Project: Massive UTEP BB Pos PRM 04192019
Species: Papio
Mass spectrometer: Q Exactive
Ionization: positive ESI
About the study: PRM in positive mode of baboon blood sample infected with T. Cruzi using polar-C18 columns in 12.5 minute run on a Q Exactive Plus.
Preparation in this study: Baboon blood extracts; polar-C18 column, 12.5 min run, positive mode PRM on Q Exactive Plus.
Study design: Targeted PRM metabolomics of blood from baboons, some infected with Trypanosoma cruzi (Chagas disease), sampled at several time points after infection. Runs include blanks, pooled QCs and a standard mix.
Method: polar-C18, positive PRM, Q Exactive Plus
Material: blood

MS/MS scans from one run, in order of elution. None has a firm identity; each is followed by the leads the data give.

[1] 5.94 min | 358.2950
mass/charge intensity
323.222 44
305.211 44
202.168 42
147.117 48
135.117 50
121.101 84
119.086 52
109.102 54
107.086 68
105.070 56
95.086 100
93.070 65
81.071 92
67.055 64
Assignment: Tentative composition C20H40NO4+. This scan alone may not settle the call. Estimated probability 0.86.
Assigned peaks: m/z 67.055 C5H7+ | m/z 81.071 C6H9+ | m/z 93.070 C7H9+ | m/z 95.086 C7H11+ | m/z 105.070 C8H9+ | m/z 107.086 C8H11+ | m/z 109.102 C8H13+ | m/z 119.086 C9H11+ | m/z 121.101 C9H13+ | m/z 135.117 C10H15+ | m/z 147.117 C11H15+

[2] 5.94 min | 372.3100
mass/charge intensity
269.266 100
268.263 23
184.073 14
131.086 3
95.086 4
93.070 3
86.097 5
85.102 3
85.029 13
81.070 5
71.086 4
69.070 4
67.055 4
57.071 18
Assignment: Ion formula C21H42NO4+; adduct and structure open. This scan alone may not settle the call.

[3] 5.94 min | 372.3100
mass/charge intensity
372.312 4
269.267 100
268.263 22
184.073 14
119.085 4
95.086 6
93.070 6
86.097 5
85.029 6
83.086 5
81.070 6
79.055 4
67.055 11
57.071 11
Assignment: Ion formula C21H42NO4+; adduct and structure open. This scan alone may not settle the call.

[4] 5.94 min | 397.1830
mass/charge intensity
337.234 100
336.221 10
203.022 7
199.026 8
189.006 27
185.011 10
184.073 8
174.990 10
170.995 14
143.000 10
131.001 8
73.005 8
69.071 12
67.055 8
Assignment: Ion formula C18H30NaO8+; adduct and structure open. This scan alone may not settle the call.

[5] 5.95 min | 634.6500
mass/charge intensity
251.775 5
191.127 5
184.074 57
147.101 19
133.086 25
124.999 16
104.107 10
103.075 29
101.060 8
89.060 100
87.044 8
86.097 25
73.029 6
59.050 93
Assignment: Low-mass fragments fit 104.107 C5H14NO+, 89.060 C4H9O2+, 87.044 C4H7O2+, 86.097 C5H12N+, 73.029 C3H5O2+, 59.050 C3H7O+. Possible markers: 89.060 (polyethylene glycol unit).

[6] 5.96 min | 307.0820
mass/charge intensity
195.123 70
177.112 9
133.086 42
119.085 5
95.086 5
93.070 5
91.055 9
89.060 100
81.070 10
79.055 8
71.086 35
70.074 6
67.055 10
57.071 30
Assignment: Tentative composition C16H11N4O3+. This spectrum alone may not be enough to confirm it.

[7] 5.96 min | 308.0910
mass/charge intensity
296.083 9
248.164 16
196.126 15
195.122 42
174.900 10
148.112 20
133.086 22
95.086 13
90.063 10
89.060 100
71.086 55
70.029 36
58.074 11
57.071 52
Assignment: [M+Na]+ of C16H15NO4; best candidate, uncertain: Coumarin 343, O=C(O)c1cc2cc3c4c(c2oc1=O)CCCN4CCC3. Another ion of the same compound would help confirm this. Estimated probability 0.63.
Assigned peaks: m/z 57.071 C4H9+ | m/z 70.029 C3H4NO+ | m/z 95.086 C7H11+

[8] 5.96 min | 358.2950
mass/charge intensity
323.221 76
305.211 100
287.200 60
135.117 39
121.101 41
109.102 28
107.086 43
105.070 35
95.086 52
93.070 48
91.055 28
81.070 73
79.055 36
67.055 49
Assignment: Tentative composition C20H40NO4+. Class: Fatty Acyls. This scan alone may not settle the call. Estimated probability 0.89.
Assigned peaks: m/z 67.055 C5H7+ | m/z 79.055 C6H7+ | m/z 81.070 C6H9+ | m/z 91.055 C7H7+ | m/z 93.070 C7H9+ | m/z 95.086 C7H11+ | m/z 105.070 C8H9+ | m/z 107.086 C8H11+ | m/z 109.102 C8H13+ | m/z 121.101 C9H13+ | m/z 135.117 C10H15+
